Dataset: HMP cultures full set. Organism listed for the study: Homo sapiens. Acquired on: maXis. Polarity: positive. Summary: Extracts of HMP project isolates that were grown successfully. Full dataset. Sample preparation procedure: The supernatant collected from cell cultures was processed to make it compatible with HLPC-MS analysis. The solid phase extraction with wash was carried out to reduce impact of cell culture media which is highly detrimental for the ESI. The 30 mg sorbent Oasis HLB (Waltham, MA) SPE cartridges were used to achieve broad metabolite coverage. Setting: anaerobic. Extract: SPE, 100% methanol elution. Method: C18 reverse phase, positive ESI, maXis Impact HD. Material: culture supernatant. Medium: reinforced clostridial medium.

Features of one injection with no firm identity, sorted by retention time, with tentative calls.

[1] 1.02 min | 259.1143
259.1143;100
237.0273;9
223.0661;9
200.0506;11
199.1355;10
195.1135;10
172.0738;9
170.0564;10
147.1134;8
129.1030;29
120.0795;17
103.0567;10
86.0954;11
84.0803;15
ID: Small ions: 86.0954 C5H12N+, 84.0803 C5H10N+.

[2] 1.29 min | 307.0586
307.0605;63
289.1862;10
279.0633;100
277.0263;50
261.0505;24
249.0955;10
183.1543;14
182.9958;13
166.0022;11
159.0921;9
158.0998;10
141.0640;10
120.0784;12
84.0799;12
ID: Losses from the precursor: CO to 279.0633. Small ions: 84.0799 C5H10N+.

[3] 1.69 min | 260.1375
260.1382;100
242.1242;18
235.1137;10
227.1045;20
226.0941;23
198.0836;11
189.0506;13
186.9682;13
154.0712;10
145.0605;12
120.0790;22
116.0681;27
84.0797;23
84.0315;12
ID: Small ions: 84.0797 C5H10N+.

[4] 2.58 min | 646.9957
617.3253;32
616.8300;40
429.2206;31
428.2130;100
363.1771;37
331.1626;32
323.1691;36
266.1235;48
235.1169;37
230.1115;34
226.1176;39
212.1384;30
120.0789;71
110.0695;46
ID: Unassigned.

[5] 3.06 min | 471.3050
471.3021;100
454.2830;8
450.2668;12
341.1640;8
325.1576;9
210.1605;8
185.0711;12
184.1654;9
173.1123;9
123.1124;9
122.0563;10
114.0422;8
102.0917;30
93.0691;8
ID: Small ions: 102.0917 C5H12NO+, 93.0691 C7H9+.

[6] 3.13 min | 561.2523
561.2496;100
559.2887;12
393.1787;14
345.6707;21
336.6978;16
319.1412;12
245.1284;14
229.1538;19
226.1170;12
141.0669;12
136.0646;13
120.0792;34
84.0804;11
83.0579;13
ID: Small ions: 84.0804 C5H10N+.
